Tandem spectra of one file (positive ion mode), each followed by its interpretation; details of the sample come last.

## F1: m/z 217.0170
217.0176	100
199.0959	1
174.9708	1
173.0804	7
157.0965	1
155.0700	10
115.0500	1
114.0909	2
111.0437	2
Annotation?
Low-mass fragments fit 111.0437 C6H7O2+. tR 2923 s.

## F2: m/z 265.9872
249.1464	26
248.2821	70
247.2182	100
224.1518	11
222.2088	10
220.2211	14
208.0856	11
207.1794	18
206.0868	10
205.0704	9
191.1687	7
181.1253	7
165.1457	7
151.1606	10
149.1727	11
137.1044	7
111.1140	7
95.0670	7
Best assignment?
Likely inorganic or metal-containing ion. A better scan would help confirm this. (p = 0.78). tR 5404 s.

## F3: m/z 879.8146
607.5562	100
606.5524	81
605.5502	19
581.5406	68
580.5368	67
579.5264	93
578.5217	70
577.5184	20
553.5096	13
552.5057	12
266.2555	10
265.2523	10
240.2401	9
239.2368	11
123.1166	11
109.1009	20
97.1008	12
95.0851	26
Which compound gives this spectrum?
Best ion formula, uncertain: C55H108NO6+. The selected precursor is its M+1 isotope peak. tR 4314 s.

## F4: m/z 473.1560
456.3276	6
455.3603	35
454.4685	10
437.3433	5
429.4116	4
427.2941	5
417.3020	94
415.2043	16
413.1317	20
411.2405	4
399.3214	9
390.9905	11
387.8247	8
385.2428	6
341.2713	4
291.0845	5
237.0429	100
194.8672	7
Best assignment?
Best ion formula, uncertain: C23H26ClN4O5+. tR 4942 s.

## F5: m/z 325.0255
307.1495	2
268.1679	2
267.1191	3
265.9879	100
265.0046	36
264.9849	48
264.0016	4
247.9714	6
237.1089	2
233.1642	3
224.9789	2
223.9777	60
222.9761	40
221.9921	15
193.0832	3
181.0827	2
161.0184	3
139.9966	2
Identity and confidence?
Likely metal adduct ion. (p = 0.52). tR 5127 s.

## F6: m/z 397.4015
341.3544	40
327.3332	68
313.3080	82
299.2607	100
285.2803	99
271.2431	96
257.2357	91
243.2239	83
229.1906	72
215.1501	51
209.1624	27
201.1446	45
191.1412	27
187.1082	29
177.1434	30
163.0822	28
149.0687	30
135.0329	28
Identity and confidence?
Best ion formula, uncertain: C26H53O2+. Some main peaks are unassigned, so the spectrum may be mixed. tR 3693 s.

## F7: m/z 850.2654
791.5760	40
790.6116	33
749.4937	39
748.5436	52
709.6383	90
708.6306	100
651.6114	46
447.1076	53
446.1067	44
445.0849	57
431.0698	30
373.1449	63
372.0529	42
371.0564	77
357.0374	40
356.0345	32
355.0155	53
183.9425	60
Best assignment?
Likely siloxane background ion. A better scan would help confirm this. (p = 0.91). tR 3604 s.

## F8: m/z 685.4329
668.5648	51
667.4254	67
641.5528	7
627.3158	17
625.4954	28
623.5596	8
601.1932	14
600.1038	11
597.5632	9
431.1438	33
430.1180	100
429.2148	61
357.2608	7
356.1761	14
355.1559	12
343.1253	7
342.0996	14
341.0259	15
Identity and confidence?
Composition C42H63NaO4P+; not identified further. This ion alone may not settle the call. tR 4635 s.

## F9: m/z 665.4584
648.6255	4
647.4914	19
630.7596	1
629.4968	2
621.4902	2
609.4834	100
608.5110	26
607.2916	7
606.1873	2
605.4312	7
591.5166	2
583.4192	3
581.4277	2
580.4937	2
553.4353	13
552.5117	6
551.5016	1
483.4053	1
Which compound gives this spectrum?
Best ion formula, uncertain: C42H64O4P+. The selected precursor is its M+2 isotope peak. tR 5255 s.

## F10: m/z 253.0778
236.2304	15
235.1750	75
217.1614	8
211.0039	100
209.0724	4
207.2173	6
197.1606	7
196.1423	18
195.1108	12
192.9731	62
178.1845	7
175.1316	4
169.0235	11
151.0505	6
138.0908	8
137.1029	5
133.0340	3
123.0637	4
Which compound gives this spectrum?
Unknown. tR 5353 s.

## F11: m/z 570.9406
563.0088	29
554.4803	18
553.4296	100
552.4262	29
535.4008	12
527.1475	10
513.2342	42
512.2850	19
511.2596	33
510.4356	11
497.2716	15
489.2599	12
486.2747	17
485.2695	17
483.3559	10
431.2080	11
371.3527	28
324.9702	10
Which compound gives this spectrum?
Likely inorganic or metal-containing ion. A better scan would help confirm this. (p = 0.78). tR 4766 s.

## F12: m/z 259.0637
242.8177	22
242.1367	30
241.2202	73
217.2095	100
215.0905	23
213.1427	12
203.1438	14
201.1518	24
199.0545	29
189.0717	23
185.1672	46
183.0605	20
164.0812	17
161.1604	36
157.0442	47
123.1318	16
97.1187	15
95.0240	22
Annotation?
Low-mass fragments fit 95.0240 C4H3N2O+. tR 2604 s.

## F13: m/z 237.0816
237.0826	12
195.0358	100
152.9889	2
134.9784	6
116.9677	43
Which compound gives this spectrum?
Probably not a sample metabolite as such: calcium adduct ion, CaC8H21O3S+. (p = 0.93). tR 3628 s.

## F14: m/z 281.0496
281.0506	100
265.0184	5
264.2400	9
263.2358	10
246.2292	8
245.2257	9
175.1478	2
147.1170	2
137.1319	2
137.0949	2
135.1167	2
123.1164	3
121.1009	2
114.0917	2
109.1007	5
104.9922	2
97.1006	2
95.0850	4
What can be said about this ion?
Unassigned. tR 2586 s.

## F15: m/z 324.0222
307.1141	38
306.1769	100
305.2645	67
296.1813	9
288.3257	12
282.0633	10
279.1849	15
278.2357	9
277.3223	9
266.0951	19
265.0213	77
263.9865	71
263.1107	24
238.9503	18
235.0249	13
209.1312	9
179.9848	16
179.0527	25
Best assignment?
No annotation. tR 4721 s.

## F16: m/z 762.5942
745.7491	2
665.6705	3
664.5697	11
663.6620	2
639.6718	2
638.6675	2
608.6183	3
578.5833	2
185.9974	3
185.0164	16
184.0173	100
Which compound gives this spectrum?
Best ion formula, uncertain: C42H85NO8P+. A better scan would help confirm this. tR 3569 s.

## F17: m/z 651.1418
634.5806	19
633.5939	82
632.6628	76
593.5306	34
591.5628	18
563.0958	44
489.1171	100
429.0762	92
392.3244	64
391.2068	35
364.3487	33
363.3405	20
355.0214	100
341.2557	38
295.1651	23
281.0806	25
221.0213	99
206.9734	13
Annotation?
Likely siloxane background ion. A better scan would help confirm this. (p = 0.93). tR 3691 s.

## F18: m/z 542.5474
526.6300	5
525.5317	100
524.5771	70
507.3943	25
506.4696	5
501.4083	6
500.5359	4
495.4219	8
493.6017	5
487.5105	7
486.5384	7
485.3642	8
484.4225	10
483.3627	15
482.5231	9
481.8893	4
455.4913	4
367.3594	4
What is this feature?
Best ion formula, uncertain: C34H72NO3+. A better scan would help confirm this. Some main peaks are unassigned, so the spectrum may be mixed. tR 3964 s.

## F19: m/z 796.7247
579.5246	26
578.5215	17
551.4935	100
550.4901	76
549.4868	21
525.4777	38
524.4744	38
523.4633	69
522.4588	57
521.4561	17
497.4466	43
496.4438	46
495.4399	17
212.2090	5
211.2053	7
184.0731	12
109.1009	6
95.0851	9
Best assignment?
Low-mass fragments fit 109.1009 C8H13+, 95.0851 C7H11+. tR 4182 s.

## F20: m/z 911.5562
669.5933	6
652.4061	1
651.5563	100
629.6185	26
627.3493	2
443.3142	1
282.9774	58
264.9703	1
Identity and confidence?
C47H85NaO13P+; most likely C47H85O13P as [M+Na]+. No structure assigned. A better scan would help confirm this. (p = 0.72). tR 3105 s.
Peak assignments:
- 629.6185: C41H82NaO2+
- 651.5563: C40H75O6+

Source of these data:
Organism: Homo sapiens
Acquired on: LTQ Orbitrap Velos
Run details: method: lipidomics, positive mode; time: 3 hours; material: Calu-3 2B4 cells; treatment: MERS-CoV delta16 mutant infection
Title: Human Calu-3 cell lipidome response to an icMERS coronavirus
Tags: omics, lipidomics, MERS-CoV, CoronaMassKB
